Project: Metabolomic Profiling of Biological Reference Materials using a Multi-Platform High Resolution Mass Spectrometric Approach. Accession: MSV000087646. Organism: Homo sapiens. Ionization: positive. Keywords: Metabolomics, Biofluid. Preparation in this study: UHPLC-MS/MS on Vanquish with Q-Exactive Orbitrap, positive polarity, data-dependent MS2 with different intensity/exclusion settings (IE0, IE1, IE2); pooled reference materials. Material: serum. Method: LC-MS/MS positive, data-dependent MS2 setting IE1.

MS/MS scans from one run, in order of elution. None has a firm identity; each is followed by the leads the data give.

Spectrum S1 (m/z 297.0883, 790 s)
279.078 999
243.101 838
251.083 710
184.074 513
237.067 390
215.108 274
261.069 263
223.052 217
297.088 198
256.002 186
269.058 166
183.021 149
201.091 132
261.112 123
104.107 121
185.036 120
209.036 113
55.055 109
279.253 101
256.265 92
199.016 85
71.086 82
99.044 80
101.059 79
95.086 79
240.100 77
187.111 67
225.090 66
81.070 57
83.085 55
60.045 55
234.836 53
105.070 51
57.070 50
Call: Neutral losses: H2O to 279.078, C2H4 to 269.058, CH2O2 to 251.083, C2H4O2 to 237.067. Small ions: 105.070 C8H9+, 101.059 C5H9O2+, 99.044 C5H7O2+, 95.086 C7H11+, 83.085 C6H11+, 81.070 C6H9+, 71.086 C5H11+, 60.045 C2H6NO+, 57.070 C4H9+, 55.055 C4H7+.

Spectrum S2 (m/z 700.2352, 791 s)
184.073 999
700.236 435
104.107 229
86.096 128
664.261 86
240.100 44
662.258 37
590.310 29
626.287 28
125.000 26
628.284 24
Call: Small ions: 104.107 C5H14NO+, 86.096 C5H12N+. Possible markers: 104.107 (choline).

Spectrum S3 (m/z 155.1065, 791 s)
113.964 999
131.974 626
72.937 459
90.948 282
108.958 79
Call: Ion formula C9H15O2+; adduct and structure open. A better scan would help confirm this. Much of the strong signal is not assigned to this ion.

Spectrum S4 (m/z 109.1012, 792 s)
109.101 999 C8H13+ precursor
67.054 979 C5H7+ loss of C3H6
86.006 322
81.070 303 C6H9+ loss of C2H4
95.012 82
55.055 62 C4H7+ loss of C4H6
74.998 47
79.054 42 C6H7+ loss of C2H6
107.086 39
84.003 33
69.070 31
67.935 29
81.033 26
87.004 25
98.013 23
65.039 22
53.039 21
Call: Best ion formula, uncertain: C8H13+.

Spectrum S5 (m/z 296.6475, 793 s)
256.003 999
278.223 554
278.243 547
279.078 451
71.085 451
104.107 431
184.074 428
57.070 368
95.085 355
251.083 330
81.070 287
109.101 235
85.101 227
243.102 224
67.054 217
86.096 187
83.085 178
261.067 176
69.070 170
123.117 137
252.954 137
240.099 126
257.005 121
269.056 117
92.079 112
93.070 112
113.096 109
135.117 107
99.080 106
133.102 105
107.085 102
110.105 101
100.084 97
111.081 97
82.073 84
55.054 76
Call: Small ions: 95.085 C7H11+, 93.070 C7H9+, 86.096 C5H12N+, 85.101 C6H13+, 83.085 C6H11+, 81.070 C6H9+, 71.085 C5H11+, 69.070 C5H9+, 67.054 C5H7+, 57.070 C4H9+, 55.054 C4H7+.

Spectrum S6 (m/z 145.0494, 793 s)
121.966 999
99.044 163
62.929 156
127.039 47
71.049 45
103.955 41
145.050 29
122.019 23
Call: Ion formula C6H9O4+; adduct and structure open. May be an in-source fragment. Much of the strong signal is not assigned to this ion.

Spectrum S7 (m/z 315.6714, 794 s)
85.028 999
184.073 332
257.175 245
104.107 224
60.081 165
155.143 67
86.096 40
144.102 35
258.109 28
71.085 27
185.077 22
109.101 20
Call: Small ions: 104.107 C5H14NO+, 85.028 C4H5O2+, 60.081 C3H10N+. Possible markers: 104.107 (choline), 85.028 (the acylcarnitine marker).

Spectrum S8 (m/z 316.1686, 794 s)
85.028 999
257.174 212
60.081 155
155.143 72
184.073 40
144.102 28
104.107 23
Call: Candidate ion formulas, none certain: C14H26N3O3S+ (score 0.34, explains 77%). Small ions: 155.143 C10H19O+, 85.028 C4H5O2+, 60.081 C3H10N+. Possible markers: 85.028 (the acylcarnitine marker).

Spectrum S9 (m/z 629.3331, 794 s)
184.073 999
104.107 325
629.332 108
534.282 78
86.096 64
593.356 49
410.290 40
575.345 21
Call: Small ions: 104.107 C5H14NO+, 86.096 C5H12N+. Possible markers: 104.107 (choline).

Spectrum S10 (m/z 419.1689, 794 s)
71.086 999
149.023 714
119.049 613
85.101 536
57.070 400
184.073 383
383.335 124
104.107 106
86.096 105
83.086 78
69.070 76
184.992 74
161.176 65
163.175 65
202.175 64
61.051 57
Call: Candidate ion formulas, none certain: C16H28N4O7P+ (score 0.12, explains 85%). Small ions: 161.176 C7H21N4+, 104.107 C5H14NO+, 86.096 C5H12N+, 85.101 C6H13+, 83.086 C6H11+, 71.086 C5H11+, 69.070 C5H9+, 57.070 C4H9+.

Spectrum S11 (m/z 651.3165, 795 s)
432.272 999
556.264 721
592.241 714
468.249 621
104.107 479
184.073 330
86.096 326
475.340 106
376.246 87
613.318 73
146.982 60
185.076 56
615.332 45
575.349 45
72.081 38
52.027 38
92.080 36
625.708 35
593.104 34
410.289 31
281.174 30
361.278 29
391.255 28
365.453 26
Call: Small ions: 104.107 C5H14NO+, 86.096 C5H12N+. Possible markers: 104.107 (choline).

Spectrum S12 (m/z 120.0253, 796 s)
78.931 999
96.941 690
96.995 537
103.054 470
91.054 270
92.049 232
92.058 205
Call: Unknown.

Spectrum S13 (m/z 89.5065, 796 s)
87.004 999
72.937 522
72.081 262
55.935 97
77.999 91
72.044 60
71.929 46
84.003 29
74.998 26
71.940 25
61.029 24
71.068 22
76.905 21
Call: Not annotated.

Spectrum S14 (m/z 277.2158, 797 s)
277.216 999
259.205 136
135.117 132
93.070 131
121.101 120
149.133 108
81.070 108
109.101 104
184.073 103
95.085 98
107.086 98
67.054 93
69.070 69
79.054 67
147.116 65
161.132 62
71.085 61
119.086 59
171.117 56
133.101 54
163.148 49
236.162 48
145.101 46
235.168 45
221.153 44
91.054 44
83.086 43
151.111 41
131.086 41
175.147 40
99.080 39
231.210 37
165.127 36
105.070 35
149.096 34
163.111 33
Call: Neutral losses: H2O to 259.205, C3H6 to 235.168, CH2O2 to 231.210, C4H8 to 221.153. Small ions: 165.127 C11H17O+, 163.148 C12H19+, 163.111 C11H15O+, 161.132 C12H17+, 151.111 C10H15O+, 149.133 C11H17+, 149.096 C10H13O+, 147.116 C11H15+, 145.101 C11H13+, 135.117 C10H15+, 133.101 C10H13+, 131.086 C10H11+, 121.101 C9H13+, 119.086 C9H11+, 109.101 C8H13+, 107.086 C8H11+, 105.070 C8H9+, 99.080 C6H11O+, 95.085 C7H11+, 93.070 C7H9+, 91.054 C7H7+, 83.086 C6H11+, 81.070 C6H9+, 79.054 C6H7+, 71.085 C5H11+, 69.070 C5H9+, 67.054 C5H7+. Possible markers: 91.054 (benzyl or tropylium).

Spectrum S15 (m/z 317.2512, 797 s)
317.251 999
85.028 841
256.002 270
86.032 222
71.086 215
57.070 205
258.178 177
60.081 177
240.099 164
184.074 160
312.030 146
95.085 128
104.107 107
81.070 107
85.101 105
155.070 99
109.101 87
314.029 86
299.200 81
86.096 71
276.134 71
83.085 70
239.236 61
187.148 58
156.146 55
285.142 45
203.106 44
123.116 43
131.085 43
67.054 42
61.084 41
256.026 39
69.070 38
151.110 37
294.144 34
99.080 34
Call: Best ion formula, uncertain: C17H34NO4+. What was isolated is the M+1 isotope of that ion.

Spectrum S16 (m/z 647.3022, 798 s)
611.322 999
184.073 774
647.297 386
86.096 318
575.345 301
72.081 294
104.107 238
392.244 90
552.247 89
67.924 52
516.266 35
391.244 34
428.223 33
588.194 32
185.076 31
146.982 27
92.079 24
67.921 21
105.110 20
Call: Small ions: 104.107 C5H14NO+, 86.096 C5H12N+, 72.081 C4H10N+. Possible markers: 104.107 (choline).
